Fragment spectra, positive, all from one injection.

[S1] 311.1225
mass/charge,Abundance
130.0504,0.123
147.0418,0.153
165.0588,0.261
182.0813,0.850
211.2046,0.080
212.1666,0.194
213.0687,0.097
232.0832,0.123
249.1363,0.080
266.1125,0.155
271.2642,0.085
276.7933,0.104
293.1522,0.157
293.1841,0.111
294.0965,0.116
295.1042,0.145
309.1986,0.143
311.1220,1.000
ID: Tentatively Glutamyltyrosine, NC(CCC(=O)NC(Cc1ccc(O)cc1)C(=O)O)C(=O)O or a related isomer (C14H18N2O6, [M+H]+). It comes off at 0.9 min.

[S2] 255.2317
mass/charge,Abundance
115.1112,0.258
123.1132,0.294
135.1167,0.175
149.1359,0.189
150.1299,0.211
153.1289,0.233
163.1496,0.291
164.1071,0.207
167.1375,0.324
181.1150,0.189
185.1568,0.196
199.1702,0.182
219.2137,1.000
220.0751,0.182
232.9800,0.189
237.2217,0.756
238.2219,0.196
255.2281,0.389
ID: Likely formula C16H30O2 ([M+H]+, ion C16H31O2+). It comes off at 0.9 min.

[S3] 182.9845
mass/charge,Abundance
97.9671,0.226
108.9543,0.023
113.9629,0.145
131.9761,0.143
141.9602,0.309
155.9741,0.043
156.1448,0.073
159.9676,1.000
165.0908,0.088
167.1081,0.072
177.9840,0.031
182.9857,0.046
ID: Reads as inorganic or metal-containing ion. It comes off at 0.9 min.

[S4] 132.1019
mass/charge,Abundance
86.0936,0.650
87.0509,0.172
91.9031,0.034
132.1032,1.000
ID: The ion is C6H14NO2+. It comes off at 0.9 min.

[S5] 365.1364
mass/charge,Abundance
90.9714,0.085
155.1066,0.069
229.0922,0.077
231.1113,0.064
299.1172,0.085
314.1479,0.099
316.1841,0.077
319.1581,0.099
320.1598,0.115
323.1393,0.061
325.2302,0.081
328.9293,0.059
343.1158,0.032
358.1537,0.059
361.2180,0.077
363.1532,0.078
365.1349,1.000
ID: Ion formula probably C20H22NaO5+. This ion alone may not settle the call. It comes off at 0.9 min.

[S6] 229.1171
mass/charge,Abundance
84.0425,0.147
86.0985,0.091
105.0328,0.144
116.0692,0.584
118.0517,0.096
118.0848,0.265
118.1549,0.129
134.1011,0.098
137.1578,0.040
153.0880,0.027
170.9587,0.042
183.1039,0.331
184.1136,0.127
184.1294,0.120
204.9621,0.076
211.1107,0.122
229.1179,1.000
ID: Ion formula probably C10H17N2O4+. A better scan would help confirm this. It comes off at 0.9 min.

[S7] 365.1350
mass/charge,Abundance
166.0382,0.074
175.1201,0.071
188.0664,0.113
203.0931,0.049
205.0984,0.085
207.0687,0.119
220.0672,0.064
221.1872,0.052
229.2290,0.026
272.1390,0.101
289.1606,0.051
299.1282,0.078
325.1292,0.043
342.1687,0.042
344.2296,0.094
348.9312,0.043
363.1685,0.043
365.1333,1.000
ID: Ion formula probably C20H22NaO5+. This ion alone may not settle the call. It comes off at 1.0 min.

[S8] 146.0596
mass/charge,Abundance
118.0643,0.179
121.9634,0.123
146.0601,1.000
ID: Ion formula probably C9H8NO+. A better scan would help confirm this. It comes off at 1.2 min.
Annotated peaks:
m/z 146.0601 C9H8NO+ precursor
m/z 118.0643 C8H8N+ loss of CO

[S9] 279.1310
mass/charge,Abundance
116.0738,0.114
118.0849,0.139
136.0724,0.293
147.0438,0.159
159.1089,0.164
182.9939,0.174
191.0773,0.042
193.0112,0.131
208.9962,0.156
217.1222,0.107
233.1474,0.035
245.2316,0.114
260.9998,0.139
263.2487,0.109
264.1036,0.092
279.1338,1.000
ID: Ion formula probably C14H19N2O4+. A better scan would help confirm this. It comes off at 1.2 min.

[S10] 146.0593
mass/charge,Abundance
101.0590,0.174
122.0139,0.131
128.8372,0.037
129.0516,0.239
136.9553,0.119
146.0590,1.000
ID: Ion formula probably C9H8NO+. It comes off at 1.2 min.

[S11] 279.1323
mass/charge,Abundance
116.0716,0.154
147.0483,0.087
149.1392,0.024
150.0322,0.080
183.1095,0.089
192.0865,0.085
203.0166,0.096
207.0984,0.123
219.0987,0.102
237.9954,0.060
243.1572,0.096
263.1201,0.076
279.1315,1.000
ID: Ion formula probably C14H19N2O4+. A better scan would help confirm this. It comes off at 1.2 min.

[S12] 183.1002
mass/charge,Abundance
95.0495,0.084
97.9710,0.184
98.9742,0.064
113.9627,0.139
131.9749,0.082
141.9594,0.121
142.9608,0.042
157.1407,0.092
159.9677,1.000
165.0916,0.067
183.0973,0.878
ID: Reads as inorganic or metal-containing ion. It comes off at 1.2 min.

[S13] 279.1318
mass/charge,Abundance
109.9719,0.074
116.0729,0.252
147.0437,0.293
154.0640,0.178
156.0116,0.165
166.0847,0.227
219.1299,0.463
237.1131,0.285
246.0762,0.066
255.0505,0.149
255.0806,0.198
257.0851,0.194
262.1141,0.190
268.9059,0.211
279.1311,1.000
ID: Ion formula probably C14H19N2O4+. A better scan would help confirm this. It comes off at 1.3 min.

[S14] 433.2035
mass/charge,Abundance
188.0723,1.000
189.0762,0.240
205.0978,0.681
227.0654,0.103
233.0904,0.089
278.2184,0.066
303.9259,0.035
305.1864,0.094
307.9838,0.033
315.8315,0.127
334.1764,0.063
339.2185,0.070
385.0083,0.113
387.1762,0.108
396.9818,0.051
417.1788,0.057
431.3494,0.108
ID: Ion formula probably C21H29N4O6+. A better scan would help confirm this. It comes off at 1.3 min.

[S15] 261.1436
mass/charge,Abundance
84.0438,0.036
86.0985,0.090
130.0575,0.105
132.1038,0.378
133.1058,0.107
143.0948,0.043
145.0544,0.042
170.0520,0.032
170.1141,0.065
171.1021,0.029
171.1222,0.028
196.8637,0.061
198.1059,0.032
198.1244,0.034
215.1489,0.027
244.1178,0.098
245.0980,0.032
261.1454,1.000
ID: Ion formula probably C11H21N2O5+. It comes off at 1.4 min.

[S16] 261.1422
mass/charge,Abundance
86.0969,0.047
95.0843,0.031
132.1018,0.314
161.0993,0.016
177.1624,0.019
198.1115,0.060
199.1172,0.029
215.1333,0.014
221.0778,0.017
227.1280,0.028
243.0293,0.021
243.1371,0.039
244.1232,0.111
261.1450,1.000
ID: Likely formula C11H20N2O5 ([M+H]+, ion C11H21N2O5+). Class: Carboxylic acids and derivatives. A better scan would help confirm this. It comes off at 1.5 min.
Possible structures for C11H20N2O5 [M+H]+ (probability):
0.29 gamma-Glutamylleucine, CC(C)CC(NC(=O)CCC(N)C(=O)O)C(=O)O
0.23 gamma-Glu-Ile, CCC(C)C(NC(=O)CCC(N)C(=O)O)C(=O)O
0.10 2-[[(4S)-4-amino-4-carboxybutanoyl]amino]hexanoic acid, CCCCC(NC(=O)CCC(N)C(=O)O)C(=O)O
0.38 not listed
Annotated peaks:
m/z 261.1450 C11H21N2O5+ precursor
m/z 198.1115 C10H16NO3+ loss of CH5NO2
m/z 132.1018 C6H14NO2+ loss of C5H7NO3
m/z 95.0843 C7H11+ loss of C4H10N2O5
m/z 86.0969 C5H12N+ loss of C6H9NO5

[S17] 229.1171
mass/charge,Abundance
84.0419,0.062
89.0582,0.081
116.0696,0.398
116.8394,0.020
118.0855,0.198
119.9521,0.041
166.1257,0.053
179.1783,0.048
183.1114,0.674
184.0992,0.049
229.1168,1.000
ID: Likely formula C10H16N2O4 ([M+H]+, ion C10H17N2O4+). It comes off at 1.5 min.
Possible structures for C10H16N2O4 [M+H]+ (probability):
0.30 Pyroglutamylvaline, CC(C)C(NC(=O)C1CCC(=O)N1)C(=O)O
0.11 3-(3,6-dioxo-5-propan-2-ylpiperazin-2-yl)propanoic acid, CC(C)C1NC(=O)C(CCC(=O)O)NC1=O
0.59 not listed
Annotated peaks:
m/z 229.1168 C10H17N2O4+ precursor
m/z 183.1114 C9H15N2O2+ loss of CH2O2
m/z 118.0855 C5H12NO2+ loss of C5H5NO2
m/z 116.0696 C5H10NO2+ loss of C5H7NO2

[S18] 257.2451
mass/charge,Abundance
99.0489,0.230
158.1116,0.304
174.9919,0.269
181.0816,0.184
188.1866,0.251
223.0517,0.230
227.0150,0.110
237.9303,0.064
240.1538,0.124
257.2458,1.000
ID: Ion formula probably C16H33O2+. A better scan would help confirm this. Much of the strong signal is not assigned to this ion. It comes off at 1.5 min.

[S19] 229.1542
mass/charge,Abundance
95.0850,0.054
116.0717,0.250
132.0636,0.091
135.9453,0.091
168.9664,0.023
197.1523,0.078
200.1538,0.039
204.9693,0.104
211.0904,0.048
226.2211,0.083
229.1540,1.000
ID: The ion is C11H21N2O3+. A better scan would help confirm this. It comes off at 1.8 min.

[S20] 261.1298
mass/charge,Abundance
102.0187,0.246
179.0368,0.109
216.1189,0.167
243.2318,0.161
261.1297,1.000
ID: Ion formula probably C10H22NaO6+. This ion alone may not settle the call. It comes off at 1.8 min.

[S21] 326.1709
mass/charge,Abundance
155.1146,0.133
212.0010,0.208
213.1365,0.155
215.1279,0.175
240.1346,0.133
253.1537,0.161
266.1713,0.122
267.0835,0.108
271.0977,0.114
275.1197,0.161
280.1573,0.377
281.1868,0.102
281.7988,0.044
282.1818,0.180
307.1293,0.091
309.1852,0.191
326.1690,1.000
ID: Ion formula probably C15H24N3O5+. A better scan would help confirm this. It comes off at 2.0 min.

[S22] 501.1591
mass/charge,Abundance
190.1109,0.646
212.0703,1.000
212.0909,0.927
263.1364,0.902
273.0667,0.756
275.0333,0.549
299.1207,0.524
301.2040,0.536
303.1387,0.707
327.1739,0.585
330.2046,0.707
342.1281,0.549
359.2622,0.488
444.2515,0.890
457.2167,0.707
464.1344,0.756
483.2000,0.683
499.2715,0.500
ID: Ion formula probably C20H30NaO13+. A better scan would help confirm this. It comes off at 2.0 min.

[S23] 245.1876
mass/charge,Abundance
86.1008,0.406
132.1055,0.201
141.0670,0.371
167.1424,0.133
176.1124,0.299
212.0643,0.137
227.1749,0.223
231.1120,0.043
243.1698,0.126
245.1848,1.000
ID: The ion is C12H25N2O3+. A better scan would help confirm this. It comes off at 2.2 min.

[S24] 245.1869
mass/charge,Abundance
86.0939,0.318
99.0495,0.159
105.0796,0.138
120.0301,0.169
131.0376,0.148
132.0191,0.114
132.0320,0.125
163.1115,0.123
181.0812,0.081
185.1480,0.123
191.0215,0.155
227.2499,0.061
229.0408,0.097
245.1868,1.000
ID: The ion is C12H25N2O3+. A better scan would help confirm this. It comes off at 2.2 min.

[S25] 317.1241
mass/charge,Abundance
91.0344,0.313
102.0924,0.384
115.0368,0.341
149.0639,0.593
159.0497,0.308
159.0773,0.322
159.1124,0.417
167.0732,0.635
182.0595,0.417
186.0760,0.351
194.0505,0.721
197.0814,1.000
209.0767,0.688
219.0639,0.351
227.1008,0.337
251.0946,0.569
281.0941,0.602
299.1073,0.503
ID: Ion formula probably C14H21O8+. A better scan would help confirm this. Much of the strong signal is not assigned to this ion. It comes off at 2.2 min.

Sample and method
Species: Homo sapiens
Mass spectrometer: maXis
Preparation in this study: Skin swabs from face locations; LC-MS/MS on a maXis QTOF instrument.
Material: facial skin swab
Treatment: no cleanser (washout, water only)
Time: end of washout, week 4
Study: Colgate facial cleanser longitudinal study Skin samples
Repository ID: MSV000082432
